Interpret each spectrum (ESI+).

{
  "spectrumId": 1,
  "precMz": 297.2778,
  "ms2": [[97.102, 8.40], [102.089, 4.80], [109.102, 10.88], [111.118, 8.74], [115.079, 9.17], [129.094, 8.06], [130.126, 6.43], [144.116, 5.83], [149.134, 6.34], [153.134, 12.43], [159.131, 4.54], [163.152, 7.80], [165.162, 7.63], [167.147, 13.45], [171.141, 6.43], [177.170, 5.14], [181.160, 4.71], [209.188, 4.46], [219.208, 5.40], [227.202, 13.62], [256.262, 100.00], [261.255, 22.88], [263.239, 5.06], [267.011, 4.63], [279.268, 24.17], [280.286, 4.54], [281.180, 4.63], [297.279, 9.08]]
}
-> Likely formula C19H36O2 ([M+H]+, ion C19H37O2+). Much of the strong signal is not assigned to this ion. Eluted at 8.0 min.

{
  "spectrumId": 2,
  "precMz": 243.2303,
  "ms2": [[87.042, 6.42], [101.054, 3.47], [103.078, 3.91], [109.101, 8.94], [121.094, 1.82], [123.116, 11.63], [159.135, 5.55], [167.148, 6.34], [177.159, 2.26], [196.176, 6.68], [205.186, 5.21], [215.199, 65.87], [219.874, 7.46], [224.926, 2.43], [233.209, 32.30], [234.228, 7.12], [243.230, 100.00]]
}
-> Ion formula probably C15H31O2+. This scan alone may not settle the call. Eluted at 7.9 min.
Peaks:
109.101 C8H13+ loss of C7H18O2
123.116 C9H15+ loss of C6H16O2
215.199 C13H27O2+ loss of C2H4
243.230 precursor
Structure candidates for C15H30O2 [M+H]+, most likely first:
Ethyl tridecanoate, CCCCCCCCCCCCC(=O)OCC: 19%
Methyl tetradecanoate, CCCCCCCCCCCCCC(=O)OC: 12%
6-methylheptyl heptanoate, CCCCCCC(=O)OCCCCCC(C)C: 8%
Octyl heptanoate, CCCCCCCCOC(=O)CCCCCC: 6%
something else: 55%

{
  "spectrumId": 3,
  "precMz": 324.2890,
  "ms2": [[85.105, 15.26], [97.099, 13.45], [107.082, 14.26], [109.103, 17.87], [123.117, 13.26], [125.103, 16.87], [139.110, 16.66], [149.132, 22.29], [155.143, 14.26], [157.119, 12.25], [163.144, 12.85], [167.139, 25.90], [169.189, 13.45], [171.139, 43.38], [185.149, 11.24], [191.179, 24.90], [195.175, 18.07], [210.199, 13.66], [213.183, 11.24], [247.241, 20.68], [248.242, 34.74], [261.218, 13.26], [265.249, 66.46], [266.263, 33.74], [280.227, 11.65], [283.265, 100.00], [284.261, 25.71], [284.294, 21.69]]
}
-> Composition C20H38NO2+; not identified further. Eluted at 7.8 min.

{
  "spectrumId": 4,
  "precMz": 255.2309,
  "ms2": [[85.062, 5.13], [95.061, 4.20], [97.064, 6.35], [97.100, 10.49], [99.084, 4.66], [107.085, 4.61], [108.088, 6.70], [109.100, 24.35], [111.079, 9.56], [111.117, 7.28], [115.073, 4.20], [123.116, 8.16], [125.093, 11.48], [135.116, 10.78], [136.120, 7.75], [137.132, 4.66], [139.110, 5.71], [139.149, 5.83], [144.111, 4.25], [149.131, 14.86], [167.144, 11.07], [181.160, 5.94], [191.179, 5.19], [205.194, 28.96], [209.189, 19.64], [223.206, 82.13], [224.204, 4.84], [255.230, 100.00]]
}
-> Tentatively the lipid FA 15:1 methyl ester (C16H30O2, [M+H]+). Eluted at 7.8 min.
Peaks:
97.064 C6H9O+ loss of C10H22O
97.100 C7H13+ loss of C9H18O2
107.085 C8H11+ loss of C8H20O2
109.100 C8H13+ loss of C8H18O2
111.117 C8H15+ loss of C8H16O2
123.116 C9H15+ loss of C7H16O2
135.116 C10H15+ loss of C6H16O2
137.132 C10H17+ loss of C6H14O2
139.149 C10H19+ loss of C6H12O2
191.179 C14H23+ loss of C2H8O2
205.194 C15H25+ loss of CH6O2
209.189 C14H25O+ loss of C2H6O
223.206 C15H27O+ loss of CH4O
255.230 precursor

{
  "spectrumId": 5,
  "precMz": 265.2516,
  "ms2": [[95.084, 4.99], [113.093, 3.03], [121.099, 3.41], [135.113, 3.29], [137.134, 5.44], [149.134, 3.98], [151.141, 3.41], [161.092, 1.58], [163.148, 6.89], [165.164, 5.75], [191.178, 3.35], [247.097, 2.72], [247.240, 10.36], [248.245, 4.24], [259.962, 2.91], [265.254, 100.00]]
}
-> Likely formula C18H32O ([M+H]+, ion C18H33O+). Eluted at 7.8 min.

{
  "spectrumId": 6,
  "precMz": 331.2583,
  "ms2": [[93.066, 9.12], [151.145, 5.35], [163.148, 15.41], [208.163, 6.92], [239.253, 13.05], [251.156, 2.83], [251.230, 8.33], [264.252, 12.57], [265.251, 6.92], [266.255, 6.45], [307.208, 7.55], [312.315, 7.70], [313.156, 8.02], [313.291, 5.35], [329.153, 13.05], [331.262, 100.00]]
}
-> Composition C20H36NaO2+; not identified further. This ion alone may not settle the call. Eluted at 8.0 min.

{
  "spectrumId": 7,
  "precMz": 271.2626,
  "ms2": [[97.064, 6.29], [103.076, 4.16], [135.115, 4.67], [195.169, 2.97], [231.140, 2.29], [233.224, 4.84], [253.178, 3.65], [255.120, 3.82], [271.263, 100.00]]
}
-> Ion formula probably C17H35O2+. Eluted at 7.9 min.

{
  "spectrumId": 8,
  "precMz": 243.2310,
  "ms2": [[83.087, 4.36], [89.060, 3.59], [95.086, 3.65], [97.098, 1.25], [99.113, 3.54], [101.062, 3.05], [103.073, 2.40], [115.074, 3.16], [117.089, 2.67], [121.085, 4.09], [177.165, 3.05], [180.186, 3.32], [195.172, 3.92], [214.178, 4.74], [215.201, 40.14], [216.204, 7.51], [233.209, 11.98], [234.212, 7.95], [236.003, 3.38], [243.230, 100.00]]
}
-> Likely formula C15H30O2 ([M+H]+, ion C15H31O2+). Eluted at 7.9 min.

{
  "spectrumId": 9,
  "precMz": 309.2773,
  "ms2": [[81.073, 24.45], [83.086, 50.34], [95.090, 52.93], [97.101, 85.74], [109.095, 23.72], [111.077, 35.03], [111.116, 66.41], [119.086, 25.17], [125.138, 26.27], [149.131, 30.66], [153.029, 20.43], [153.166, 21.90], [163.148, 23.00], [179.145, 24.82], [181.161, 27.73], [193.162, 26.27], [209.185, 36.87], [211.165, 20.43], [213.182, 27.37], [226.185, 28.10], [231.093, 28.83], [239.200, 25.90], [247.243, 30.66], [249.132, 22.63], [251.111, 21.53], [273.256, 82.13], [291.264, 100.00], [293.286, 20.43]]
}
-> Precursor loses 2 H2O to 273.256. Low-mass fragments fit 163.148 C12H19+, 111.116 C8H15+, 97.101 C7H13+, 83.086 C6H11+. Formula: undetermined. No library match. Eluted at 7.9 min.

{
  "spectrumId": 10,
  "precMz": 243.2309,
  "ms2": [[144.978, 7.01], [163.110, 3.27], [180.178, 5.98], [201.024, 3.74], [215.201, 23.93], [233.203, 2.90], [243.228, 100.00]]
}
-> Precursor loses C2H4 to 215.201. Tentative formulas, best first: C15H31O2+ 0.18. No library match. Eluted at 8.0 min.

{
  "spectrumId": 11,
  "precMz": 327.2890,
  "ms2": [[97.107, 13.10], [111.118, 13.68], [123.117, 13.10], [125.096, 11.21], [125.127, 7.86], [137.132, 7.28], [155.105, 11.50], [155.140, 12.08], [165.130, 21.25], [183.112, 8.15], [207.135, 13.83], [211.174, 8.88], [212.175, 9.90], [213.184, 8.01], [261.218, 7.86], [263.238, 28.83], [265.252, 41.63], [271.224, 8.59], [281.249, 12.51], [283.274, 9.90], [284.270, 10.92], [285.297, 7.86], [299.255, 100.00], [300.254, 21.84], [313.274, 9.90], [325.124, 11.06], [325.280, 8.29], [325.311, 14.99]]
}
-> Ion formula probably C20H39O3+. Eluted at 7.9 min.
Peaks:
111.118 C8H15+
123.117 C9H15+
125.096 C8H13O+
137.132 C10H17+ loss of C10H22O3
155.105 C9H15O2+ loss of C11H24O
213.184 C13H25O2+ loss of C7H14O
263.238 C18H31O+ loss of C2H8O2
265.252 C18H33O+ loss of C2H6O2
271.224 C16H31O3+ loss of C4H8
281.249 C18H33O2+ loss of C2H6O
299.255 C18H35O3+ loss of C2H4
313.274 C19H37O3+ loss of CH2
Structure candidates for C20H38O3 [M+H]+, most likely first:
ethyl 8-(3-octyloxiran-2-yl)octanoate, CCCCCCCCC1OC1CCCCCCCC(=O)OCC: 9%
ethyl 3-oxooctadecanoate, CCCCCCCCCCCCCCCC(=O)CC(=O)OCC: 3%
something else: 88%

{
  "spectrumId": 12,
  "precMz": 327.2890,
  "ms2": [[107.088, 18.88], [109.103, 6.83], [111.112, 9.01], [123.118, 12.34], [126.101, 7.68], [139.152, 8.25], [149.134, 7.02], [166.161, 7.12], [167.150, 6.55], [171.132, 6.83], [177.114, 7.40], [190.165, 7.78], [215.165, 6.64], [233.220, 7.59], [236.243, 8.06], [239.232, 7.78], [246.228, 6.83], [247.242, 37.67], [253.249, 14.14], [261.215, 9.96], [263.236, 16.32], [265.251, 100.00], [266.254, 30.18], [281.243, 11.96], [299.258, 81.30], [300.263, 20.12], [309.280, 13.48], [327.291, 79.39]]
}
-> Likely formula C20H38O3 ([M+H]+, ion C20H39O3+). Eluted at 7.9 min.
Peaks:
123.118 C9H15+
215.165 C12H23O3+ loss of C8H16
247.242 C18H31+ loss of C2H8O3
263.236 C18H31O+ loss of C2H8O2
265.251 C18H33O+ loss of C2H6O2
299.258 C18H35O3+ loss of C2H4
309.280 C20H37O2+ loss of H2O
327.291 precursor

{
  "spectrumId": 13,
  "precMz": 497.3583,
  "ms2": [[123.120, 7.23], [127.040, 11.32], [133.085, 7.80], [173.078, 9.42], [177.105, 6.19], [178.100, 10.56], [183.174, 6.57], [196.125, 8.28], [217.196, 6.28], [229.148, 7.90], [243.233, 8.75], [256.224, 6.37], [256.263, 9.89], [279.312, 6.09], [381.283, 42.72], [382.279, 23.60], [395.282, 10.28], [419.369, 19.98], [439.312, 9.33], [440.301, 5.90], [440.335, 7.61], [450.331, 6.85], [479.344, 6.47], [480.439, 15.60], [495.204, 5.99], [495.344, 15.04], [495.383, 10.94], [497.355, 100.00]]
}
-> Composition C30H50NaO4+; not identified further. This scan alone may not settle the call. Eluted at 8.0 min.

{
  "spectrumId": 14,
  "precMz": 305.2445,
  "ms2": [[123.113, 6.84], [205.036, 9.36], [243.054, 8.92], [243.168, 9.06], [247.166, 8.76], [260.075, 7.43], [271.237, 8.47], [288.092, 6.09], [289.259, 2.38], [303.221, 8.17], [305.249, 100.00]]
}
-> Ion formula probably C20H33O2+. This scan alone may not settle the call. Eluted at 7.9 min.

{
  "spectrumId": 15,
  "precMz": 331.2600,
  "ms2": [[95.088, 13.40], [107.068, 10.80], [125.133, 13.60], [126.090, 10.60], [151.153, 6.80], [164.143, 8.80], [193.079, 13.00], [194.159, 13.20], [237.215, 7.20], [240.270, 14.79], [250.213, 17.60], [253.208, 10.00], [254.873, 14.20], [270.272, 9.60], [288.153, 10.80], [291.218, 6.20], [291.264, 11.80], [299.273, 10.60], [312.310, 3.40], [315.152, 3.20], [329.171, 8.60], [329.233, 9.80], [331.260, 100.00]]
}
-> Composition C20H36NaO2+; not identified further. This ion alone may not settle the call. Eluted at 8.0 min.

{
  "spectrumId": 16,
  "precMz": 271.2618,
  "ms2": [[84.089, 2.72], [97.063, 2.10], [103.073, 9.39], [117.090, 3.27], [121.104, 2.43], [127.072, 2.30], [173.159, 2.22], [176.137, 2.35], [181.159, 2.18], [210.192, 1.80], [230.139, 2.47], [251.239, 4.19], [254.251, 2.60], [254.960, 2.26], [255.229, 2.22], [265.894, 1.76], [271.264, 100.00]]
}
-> Composition C17H35O2+; not identified further. This scan alone may not settle the call. Eluted at 7.9 min.

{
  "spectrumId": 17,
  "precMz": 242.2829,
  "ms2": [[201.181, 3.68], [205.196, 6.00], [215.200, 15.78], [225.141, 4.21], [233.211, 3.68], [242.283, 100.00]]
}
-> Ion formula probably C16H36N+. Eluted at 8.0 min.

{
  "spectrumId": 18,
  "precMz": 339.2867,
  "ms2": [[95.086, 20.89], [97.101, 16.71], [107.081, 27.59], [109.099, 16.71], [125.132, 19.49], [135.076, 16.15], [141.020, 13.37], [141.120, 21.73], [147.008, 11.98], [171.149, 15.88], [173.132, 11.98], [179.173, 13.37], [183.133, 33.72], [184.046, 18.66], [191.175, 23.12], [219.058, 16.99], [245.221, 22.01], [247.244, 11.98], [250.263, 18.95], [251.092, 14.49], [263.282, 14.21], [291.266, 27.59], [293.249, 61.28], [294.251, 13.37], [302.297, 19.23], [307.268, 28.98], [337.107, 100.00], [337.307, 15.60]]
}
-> Low-mass fragments fit 125.132 C9H17+, 107.081 C3H11N2O2+, 97.101 C7H13+, 95.086 C7H11+. Formula: undetermined. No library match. Eluted at 7.8 min.

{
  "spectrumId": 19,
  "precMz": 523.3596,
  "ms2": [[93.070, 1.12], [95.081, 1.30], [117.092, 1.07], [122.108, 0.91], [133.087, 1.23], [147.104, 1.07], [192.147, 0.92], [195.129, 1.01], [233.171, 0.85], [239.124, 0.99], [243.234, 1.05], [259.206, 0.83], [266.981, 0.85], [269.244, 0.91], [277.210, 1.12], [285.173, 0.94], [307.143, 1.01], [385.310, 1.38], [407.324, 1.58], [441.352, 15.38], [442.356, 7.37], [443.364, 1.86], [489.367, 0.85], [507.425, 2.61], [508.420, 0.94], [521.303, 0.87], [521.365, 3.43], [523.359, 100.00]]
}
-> Composition C28H52NaO7+; not identified further. This scan alone may not settle the call. Eluted at 8.0 min.

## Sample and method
Species: Homo sapiens
Acquired on: maXis
Preparation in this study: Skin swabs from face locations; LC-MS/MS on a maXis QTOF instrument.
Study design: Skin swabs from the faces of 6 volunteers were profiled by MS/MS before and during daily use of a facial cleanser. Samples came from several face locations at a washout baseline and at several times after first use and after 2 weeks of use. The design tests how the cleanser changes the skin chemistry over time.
Time: day 14, 84 hours after use
Material: facial skin swab
Treatment: Colgate facial cleanser
Title: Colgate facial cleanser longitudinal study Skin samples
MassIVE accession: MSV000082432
